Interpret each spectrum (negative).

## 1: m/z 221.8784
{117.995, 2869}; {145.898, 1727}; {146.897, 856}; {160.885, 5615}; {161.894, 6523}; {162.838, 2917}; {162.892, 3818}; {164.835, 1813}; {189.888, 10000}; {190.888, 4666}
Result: Reads as inorganic or metal-containing ion. It comes off at 1950 s. Energy setting: 21.5.

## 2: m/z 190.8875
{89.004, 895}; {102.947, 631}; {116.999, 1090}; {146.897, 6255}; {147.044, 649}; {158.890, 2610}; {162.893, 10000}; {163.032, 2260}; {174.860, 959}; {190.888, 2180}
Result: Reads as inorganic or metal-containing ion. The spectrum may be mixed. It comes off at 1950 s. Energy setting: 21.5.

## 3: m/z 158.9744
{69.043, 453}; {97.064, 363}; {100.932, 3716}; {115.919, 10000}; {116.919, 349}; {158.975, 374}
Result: Reads as inorganic or metal-containing ion. It comes off at 1951 s. Energy setting: 21.5.

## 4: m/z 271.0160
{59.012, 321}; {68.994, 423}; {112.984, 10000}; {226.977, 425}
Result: Reads as inorganic or metal-containing ion. It comes off at 1951 s. Energy setting: 21.5.

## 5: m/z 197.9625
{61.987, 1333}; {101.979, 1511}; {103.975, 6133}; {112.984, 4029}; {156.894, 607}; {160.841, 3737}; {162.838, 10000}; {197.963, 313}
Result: Reads as inorganic or metal-containing ion. The spectrum may be mixed. It comes off at 1951 s. Energy setting: 21.5.

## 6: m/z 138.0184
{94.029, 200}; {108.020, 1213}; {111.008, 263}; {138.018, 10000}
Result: Reads as inorganic or metal-containing ion. A better scan would help confirm this. It comes off at 1951 s. Energy setting: 21.5.

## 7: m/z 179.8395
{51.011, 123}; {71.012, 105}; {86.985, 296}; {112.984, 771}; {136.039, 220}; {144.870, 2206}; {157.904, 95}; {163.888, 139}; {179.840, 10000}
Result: Reads as inorganic or metal-containing ion. It comes off at 1951 s. Energy setting: 21.5.

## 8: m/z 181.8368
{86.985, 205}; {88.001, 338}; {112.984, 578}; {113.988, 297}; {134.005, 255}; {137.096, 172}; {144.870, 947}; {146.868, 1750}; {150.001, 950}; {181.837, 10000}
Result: Reads as inorganic or metal-containing ion. It comes off at 1951 s. Energy setting: 21.5.

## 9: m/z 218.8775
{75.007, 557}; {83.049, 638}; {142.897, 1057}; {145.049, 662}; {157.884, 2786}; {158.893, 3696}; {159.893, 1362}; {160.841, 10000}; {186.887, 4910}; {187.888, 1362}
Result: Reads as inorganic or metal-containing ion. The spectrum may be mixed. It comes off at 1951 s. Energy setting: 21.5.

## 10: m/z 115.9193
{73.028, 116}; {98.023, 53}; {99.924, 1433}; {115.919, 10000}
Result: Reads as inorganic or metal-containing ion. It comes off at 1952 s. Energy setting: 21.5.

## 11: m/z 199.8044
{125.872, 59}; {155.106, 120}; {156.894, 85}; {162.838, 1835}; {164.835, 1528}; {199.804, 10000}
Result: Reads as inorganic or metal-containing ion. A better scan would help confirm this. It comes off at 1952 s. Energy setting: 21.5.

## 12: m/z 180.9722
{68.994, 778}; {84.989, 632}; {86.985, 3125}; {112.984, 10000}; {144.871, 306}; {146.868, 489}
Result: Reads as inorganic or metal-containing ion. It comes off at 1953 s. Energy setting: 21.5.

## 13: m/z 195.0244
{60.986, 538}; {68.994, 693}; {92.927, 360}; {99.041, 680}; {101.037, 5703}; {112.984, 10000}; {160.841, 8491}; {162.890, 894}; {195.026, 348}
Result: Reads as inorganic or metal-containing ion. It comes off at 1953 s. Energy setting: 21.5.

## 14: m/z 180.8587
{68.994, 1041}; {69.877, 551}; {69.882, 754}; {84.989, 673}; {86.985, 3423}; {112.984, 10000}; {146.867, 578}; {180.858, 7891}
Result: Reads as inorganic or metal-containing ion. The spectrum may be mixed. It comes off at 1953 s. Energy setting: 21.5.

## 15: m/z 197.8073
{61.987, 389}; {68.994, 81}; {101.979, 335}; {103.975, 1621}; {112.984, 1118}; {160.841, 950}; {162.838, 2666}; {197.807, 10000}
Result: Reads as inorganic or metal-containing ion. It comes off at 1954 s. Energy setting: 21.5.

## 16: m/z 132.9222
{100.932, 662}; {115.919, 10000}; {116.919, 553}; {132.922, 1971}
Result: Reads as inorganic or metal-containing ion. A better scan would help confirm this. It comes off at 1954 s. Energy setting: 21.5.

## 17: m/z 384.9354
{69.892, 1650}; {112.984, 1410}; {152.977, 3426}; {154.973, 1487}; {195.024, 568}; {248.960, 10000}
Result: Reads as inorganic or metal-containing ion. It comes off at 1954 s. Energy setting: 21.5.

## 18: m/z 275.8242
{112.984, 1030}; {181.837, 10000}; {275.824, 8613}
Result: Reads as inorganic or metal-containing ion. A better scan would help confirm this. It comes off at 1954 s. Energy setting: 21.5.

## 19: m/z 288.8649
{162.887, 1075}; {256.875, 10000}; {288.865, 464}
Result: Reads as inorganic or metal-containing ion. A better scan would help confirm this. It comes off at 1954 s. Energy setting: 21.5.

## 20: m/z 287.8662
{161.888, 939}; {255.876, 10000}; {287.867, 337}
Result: Reads as inorganic or metal-containing ion. A better scan would help confirm this. It comes off at 1954 s. Energy setting: 21.5.

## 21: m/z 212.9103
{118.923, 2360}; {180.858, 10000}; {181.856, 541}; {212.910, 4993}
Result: Reads as inorganic or metal-containing ion. The spectrum may be mixed. It comes off at 1954 s. Energy setting: 21.5.

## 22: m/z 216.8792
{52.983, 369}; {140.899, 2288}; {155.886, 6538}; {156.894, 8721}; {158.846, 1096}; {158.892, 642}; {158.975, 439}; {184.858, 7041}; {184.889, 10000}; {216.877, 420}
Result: Reads as inorganic or metal-containing ion. It comes off at 1955 s. Energy setting: 21.5.

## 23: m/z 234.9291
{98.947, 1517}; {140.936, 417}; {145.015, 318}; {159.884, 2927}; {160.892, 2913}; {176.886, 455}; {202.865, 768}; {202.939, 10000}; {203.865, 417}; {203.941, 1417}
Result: Reads as inorganic or metal-containing ion. It comes off at 1955 s. Energy setting: 21.5.

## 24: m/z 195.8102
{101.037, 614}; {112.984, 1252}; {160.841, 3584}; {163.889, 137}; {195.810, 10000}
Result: Reads as inorganic or metal-containing ion. It comes off at 1955 s. Energy setting: 21.5.

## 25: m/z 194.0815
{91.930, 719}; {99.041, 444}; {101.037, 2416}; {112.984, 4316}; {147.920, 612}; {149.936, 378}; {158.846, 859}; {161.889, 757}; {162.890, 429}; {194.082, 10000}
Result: Reads as inorganic or metal-containing ion. A better scan would help confirm this. It comes off at 1956 s. Energy setting: 21.5.

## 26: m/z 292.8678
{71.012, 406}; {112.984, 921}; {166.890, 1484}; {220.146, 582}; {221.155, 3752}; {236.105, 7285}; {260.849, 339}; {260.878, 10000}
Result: Reads as inorganic or metal-containing ion. The spectrum may be mixed. It comes off at 1956 s. Energy setting: 21.5.

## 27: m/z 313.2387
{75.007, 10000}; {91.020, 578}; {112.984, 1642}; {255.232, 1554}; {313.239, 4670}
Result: C18H33O4-; most likely C18H34O4 as [M-H]-. No structure assigned. Much of the strong signal is not assigned to this ion. It comes off at 1956 s. Energy setting: 21.5.

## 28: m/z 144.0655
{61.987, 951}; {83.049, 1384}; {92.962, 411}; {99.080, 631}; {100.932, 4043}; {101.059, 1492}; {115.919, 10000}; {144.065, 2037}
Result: Reads as inorganic or metal-containing ion. It comes off at 1956 s. Energy setting: 21.5.

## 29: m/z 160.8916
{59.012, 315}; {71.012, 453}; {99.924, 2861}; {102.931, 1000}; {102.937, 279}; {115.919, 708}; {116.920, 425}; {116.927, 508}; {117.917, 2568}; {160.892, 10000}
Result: Reads as inorganic or metal-containing ion. The spectrum may be mixed. It comes off at 1957 s. Energy setting: 21.5.

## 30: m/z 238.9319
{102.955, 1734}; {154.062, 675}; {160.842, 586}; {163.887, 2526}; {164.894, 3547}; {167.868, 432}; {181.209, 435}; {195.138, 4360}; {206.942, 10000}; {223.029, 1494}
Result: Reads as inorganic or metal-containing ion. It comes off at 1958 s. Energy setting: 21.5.

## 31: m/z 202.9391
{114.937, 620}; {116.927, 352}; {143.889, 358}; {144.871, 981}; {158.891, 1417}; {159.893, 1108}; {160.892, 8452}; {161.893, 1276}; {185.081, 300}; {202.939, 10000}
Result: Reads as inorganic or metal-containing ion. It comes off at 1958 s. Energy setting: 21.5.

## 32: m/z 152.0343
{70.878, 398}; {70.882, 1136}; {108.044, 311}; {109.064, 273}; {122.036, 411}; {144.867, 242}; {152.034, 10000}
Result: Precursor loses CO2 to 108.044. It comes off at 1958 s. Energy setting: 21.5.

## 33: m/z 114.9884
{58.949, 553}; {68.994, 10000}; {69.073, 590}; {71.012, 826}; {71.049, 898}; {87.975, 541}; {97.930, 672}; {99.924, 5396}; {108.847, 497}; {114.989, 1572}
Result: Reads as inorganic or metal-containing ion. A better scan would help confirm this. The spectrum may be mixed. It comes off at 1958 s. Energy setting: 21.5.

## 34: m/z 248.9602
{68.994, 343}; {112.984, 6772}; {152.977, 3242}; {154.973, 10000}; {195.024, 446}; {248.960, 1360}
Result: Reads as inorganic or metal-containing ion. It comes off at 1959 s. Energy setting: 21.5.

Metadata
Species: Solanum lycopersicum
Mass spectrometer: Thermo Q Exactive Plus Orbitrap
Preparation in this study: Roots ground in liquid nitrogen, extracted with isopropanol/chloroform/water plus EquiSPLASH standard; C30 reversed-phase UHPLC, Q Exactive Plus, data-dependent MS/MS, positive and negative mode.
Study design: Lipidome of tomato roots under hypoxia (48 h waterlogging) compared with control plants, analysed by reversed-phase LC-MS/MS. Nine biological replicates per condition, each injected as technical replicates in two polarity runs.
This injection: method: C30 reversed phase, negative mode; treatment: control (no waterlogging); strain: Moneymaker; extract: isopropanol/chloroform/methanol lipid extraction; material: roots
Title: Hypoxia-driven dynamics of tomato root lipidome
